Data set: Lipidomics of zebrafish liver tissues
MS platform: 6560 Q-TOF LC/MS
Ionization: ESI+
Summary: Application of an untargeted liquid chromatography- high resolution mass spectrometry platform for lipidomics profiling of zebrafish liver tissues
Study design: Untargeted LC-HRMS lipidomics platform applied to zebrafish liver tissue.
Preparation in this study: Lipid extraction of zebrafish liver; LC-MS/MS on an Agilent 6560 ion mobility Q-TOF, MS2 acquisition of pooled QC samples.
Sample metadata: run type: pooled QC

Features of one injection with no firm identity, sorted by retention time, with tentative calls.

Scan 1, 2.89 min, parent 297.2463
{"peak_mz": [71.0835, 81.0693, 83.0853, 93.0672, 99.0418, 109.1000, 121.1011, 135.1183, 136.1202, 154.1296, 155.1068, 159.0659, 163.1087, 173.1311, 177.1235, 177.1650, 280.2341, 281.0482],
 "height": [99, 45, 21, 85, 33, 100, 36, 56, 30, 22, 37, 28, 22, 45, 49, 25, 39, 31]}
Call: The ion is C18H33O3+. This scan alone may not settle the call. Some main peaks are unassigned, so the spectrum may be mixed.

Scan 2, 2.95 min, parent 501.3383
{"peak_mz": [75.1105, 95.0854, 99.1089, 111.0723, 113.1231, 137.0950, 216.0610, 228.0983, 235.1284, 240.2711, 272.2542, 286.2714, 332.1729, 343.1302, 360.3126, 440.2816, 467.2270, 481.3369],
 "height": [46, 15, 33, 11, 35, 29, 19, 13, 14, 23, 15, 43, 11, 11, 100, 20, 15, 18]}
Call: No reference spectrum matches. Formula: undetermined. Precursor loses C2H8NO4P to 360.3126. Fragments with one fitting formula: 95.0854 C7H11+.

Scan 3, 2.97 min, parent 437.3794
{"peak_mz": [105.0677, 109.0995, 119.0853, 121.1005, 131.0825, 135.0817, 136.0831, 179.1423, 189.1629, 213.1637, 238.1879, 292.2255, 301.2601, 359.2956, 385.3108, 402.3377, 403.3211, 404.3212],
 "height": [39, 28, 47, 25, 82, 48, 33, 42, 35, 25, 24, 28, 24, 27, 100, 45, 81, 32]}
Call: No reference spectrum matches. Formula: undetermined. Precursor loses H2O + NH3 to 402.3377. Fragments with one fitting formula: 121.1005 C9H13+, 119.0853 C9H11+.

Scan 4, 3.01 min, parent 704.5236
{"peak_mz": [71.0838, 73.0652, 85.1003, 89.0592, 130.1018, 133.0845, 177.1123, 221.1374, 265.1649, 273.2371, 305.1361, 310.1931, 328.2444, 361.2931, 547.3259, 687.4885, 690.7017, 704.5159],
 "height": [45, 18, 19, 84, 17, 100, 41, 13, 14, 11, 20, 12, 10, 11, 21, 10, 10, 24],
 "assignment": ["", "C4H9O+", "C6H13+", "C4H9O2+", "", "", "C8H17O4+", "C10H21O5+", "C12H25O6+", "", "C17H21O5+", "C21H26O2+•", "", "C20H41O5+", "", "C34H71O13+ (loss of NH3)", "", "C34H74NO13+ (precursor)"]}
Call: Ion C34H74NO13+, likely [M+NH4]+ of C34H70O13; structure open.
Ranked candidates for C34H70O13 [M+NH4]+: CCCCCCCCCCOCCOCCOCCOCCOCCOCCOCCOCCOCCOCCOCCOCCO 0.38 | not listed 0.62

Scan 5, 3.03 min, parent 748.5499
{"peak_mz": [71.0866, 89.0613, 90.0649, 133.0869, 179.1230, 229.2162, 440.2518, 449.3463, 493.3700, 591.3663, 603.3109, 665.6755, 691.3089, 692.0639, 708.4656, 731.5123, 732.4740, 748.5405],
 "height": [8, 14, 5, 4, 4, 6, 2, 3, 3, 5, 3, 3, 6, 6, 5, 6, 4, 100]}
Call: The ion is C36H78NO14+. This scan alone may not settle the call.

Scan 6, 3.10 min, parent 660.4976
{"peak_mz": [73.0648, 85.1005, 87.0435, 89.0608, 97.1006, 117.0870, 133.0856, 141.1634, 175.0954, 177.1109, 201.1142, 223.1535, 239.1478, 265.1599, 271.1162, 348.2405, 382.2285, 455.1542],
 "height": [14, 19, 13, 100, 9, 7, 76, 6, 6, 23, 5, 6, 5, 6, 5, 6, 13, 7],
 "assignment": ["C4H9O+", "C6H13+", "C4H7O2+", "", "C7H13+", "", "C6H13O3+", "C10H21+", "C8H15O4+", "C8H17O4+", "", "C10H23O5+", "C10H23O6+", "C19H21O+", "C13H19O6+", "", "", ""]}
Call: The ion is C32H70NO12+. Class: Organooxygen compounds.

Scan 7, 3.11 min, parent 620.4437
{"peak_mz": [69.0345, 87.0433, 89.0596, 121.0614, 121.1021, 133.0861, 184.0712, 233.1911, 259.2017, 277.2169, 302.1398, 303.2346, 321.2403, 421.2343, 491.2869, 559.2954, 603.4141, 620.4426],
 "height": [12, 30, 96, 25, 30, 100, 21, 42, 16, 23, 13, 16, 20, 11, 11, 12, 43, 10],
 "assignment": ["C4H5O+", "C4H7O2+", "C4H9O2+", "", "", "C6H13O3+", "", "C16H25O+", "", "C18H29O2+", "C17H20NO4+", "", "C20H33O3+", "", "C24H43O10+", "", "", "C32H62NO10+ (precursor)"]}
Call: Ion C32H62NO10+, likely [M+NH4]+ of C32H58O10; structure open.
Ranked candidates for C32H58O10 [M+NH4]+: Igepal CA, CC(C)(C)CC(C)(C)c1ccc(OCCOCCOCCOCCOCCOCCOCCOCCOCCO)cc1 0.48 | CCCCCCCCc1ccc(OCCOCCOCCOCCOCCOCCOCCOCCOCCO)cc1 0.17 | CCCCCCCCc1ccccc1OCCOCCOCCOCCOCCOCCOCCOCCOCCO 0.03 | not listed 0.32

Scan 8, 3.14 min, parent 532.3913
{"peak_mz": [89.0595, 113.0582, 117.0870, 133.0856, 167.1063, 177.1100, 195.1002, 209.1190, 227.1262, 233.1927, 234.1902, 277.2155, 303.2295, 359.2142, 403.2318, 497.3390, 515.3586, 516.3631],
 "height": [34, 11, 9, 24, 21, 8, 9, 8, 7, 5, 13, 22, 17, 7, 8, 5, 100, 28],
 "assignment": ["", "", "", "", "C10H15O2+", "", "C11H15O3+", "", "C12H19O4+", "", "", "C18H29O2+", "", "", "C20H35O8+", "", "C28H51O8+ (loss of NH3)", ""]}
Call: Tentatively CC(C)(C)CC(C)(C)c1ccc(OCCOCCOCCOCCOCCOCCOCCO)cc1 (C28H50O8, [M+NH4]+). This scan alone may not settle the call.
Ranked candidates for C28H50O8 [M+NH4]+: CC(C)(C)CC(C)(C)c1ccc(OCCOCCOCCOCCOCCOCCOCCO)cc1 0.57 | not listed 0.43
